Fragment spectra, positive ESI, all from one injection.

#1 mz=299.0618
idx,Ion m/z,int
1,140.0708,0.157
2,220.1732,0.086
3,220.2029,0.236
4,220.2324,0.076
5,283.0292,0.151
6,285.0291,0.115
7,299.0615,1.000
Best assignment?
Ion formula probably C12H16N2O3PS+. This scan alone may not settle the call. It comes off at 164 s.

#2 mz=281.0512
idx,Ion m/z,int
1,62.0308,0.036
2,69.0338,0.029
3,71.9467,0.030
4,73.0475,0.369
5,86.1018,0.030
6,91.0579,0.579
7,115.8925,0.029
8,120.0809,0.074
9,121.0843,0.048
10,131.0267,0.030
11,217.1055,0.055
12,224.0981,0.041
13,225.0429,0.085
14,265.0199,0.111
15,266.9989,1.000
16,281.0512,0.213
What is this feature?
Likely siloxane background ion. It comes off at 165 s.

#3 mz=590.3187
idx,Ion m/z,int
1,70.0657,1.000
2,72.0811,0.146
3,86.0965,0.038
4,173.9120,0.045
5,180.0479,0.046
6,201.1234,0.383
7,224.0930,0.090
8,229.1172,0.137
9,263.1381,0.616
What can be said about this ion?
Tentatively CC(C)CC(N)C(=O)NC(C(=O)NC(Cc1ccccc1)C(=O)N1CCCC1C(=O)NC(CC(=O)O)C(=O)O)C(C)C or a related isomer (C29H43N5O8, [M+H]+). It comes off at 169 s.
Fragment ions: 263.1381 = C12H17N5O2+•; 229.1172 = C8H15N5O3+•; 201.1234 = C9H17N2O3+; 72.0811 = C4H10N+; 70.0657 = C4H8N+

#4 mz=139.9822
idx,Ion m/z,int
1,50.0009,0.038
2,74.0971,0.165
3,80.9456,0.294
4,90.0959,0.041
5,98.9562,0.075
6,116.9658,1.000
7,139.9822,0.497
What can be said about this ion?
Likely inorganic or metal-containing ion. It comes off at 179 s.

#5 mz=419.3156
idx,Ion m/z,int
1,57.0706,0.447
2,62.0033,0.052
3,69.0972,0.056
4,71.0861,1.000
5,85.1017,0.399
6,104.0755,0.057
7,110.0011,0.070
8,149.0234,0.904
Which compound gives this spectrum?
Ion C26H43O4+, likely [M+H]+ of C26H42O4; structure open. Likely class: Benzene and substituted derivatives. It comes off at 184 s.
Fragment ions: 149.0234 = C8H5O3+; 85.1017 = C6H13+; 71.0861 = C5H11+; 57.0706 = C4H9+
Chance of each structure for C26H42O4 [M+H]+: 0.30 Diisononyl phthalate, CC(C)CCCCCCOC(=O)c1ccccc1C(=O)OCCCCCCC(C)C; 0.05 Bis(3,5,5-trimethylhexyl) phthalate, CC(CCOC(=O)c1ccccc1C(=O)OCCC(C)CC(C)(C)C)CC(C)(C)C; 0.03 bis(2,4-dimethylheptyl) benzene-1,2-dicarboxylate, CCCC(C)CC(C)COC(=O)c1ccccc1C(=O)OCC(C)CC(C)CCC; 0.62 something else

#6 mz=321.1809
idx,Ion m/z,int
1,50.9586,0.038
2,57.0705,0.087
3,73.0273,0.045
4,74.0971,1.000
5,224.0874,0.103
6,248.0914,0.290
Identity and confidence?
Ion C17H25N2O4+, likely [M+H]+ of C17H24N2O4; structure open. It comes off at 186 s.
Fragment ions: 74.0971 = C4H12N+; 57.0705 = C4H9+

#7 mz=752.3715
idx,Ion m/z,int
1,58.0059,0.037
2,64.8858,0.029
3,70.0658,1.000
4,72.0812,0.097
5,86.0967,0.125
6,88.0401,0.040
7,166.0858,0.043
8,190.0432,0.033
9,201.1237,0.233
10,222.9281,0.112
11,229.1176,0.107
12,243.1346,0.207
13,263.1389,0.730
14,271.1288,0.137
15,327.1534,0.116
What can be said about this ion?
By mass alone: 86.0967 C5H12N+, 72.0812 C4H10N+, 70.0658 C4H8N+. Commonly read as 70.0658 (proline immonium), though other structures fit. It comes off at 190 s.

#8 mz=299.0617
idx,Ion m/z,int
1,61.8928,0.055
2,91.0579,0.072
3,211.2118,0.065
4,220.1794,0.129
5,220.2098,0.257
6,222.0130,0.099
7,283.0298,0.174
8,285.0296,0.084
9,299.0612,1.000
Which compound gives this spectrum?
Ion formula probably C12H16N2O3PS+. This scan alone may not settle the call. It comes off at 190 s.

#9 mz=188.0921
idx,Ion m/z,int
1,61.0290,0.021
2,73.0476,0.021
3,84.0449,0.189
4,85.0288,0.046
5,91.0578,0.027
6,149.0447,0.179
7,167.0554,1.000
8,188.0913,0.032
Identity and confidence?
Likely siloxane background ion. It comes off at 193 s.

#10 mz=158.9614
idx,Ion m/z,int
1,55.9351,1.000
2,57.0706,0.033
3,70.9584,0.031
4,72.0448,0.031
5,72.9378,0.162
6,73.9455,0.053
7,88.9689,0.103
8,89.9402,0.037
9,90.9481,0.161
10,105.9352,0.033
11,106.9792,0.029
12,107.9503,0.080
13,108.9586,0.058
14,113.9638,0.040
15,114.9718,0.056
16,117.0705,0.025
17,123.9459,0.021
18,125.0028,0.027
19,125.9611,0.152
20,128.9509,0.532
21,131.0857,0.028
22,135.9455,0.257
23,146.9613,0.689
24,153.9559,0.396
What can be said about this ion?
Likely inorganic or metal-containing ion. It comes off at 194 s.

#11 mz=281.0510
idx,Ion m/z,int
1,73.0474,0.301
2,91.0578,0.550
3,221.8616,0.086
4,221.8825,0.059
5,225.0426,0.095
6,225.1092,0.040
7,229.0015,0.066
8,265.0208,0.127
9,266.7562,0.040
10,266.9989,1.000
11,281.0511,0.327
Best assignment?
Likely siloxane background ion. It comes off at 201 s.

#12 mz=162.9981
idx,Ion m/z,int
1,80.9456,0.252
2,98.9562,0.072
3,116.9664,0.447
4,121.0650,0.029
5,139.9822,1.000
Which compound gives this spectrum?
Likely inorganic or metal-containing ion. It comes off at 203 s.

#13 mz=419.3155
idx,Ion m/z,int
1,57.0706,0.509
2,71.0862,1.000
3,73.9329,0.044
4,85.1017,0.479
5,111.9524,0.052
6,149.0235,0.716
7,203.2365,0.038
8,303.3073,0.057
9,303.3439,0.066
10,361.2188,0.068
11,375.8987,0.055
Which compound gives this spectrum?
Ion C26H43O4+, likely [M+H]+ of C26H42O4; structure open. It comes off at 205 s.
Fragment ions: 149.0235 = C8H5O3+; 85.1017 = C6H13+; 71.0862 = C5H11+; 57.0706 = C4H9+
Chance of each structure for C26H42O4 [M+H]+: 0.30 Diisononyl phthalate, CC(C)CCCCCCOC(=O)c1ccccc1C(=O)OCCCCCCC(C)C; 0.05 Bis(3,5,5-trimethylhexyl) phthalate, CC(CCOC(=O)c1ccccc1C(=O)OCCC(C)CC(C)(C)C)CC(C)(C)C; 0.03 bis(2,4-dimethylheptyl) benzene-1,2-dicarboxylate, CCCC(C)CC(C)COC(=O)c1ccccc1C(=O)OCC(C)CC(C)CCC; 0.62 something else

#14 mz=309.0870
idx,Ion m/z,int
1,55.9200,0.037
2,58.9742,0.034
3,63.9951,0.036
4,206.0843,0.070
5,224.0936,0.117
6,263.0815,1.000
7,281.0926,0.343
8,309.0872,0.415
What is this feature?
[M+H]+ of C17H12N2O4, probably Flazin, O=C(O)c1cc2c([nH]c3ccccc32)c(-c2ccc(CO)o2)n1. It comes off at 209 s.
Fragment ions: 309.0872 = C17H13N2O4+ (precursor); 281.0926 = C16H13N2O3+ loss of CO; 263.0815 = C16H11N2O2+ loss of CH2O2
Chance of each structure for C17H12N2O4 [M+H]+: 0.76 Flazin, O=C(O)c1cc2c([nH]c3ccccc32)c(-c2ccc(CO)o2)n1; 0.24 something else

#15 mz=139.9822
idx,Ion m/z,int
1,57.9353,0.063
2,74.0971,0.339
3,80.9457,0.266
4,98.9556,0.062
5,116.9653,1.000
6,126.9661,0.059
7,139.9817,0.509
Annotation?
Likely inorganic or metal-containing ion. It comes off at 210 s.

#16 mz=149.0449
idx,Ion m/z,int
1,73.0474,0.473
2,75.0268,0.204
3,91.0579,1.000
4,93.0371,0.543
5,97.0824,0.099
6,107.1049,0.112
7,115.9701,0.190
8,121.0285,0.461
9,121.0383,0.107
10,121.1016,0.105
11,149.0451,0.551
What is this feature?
Ion formula probably C5H9O5+. This scan alone may not settle the call. Much of the strong signal is not assigned to this ion. It comes off at 217 s.

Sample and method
Organisms in the study include: Botrytis cinerea, Bacillus subtilis
Acquired on: Q Exactive HF
Preparation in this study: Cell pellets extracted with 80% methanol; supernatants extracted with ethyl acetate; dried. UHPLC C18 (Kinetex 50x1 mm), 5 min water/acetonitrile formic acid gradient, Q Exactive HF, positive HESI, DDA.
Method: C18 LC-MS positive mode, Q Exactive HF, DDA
Project: Botrytis-Bacillus - Interaction
Tags: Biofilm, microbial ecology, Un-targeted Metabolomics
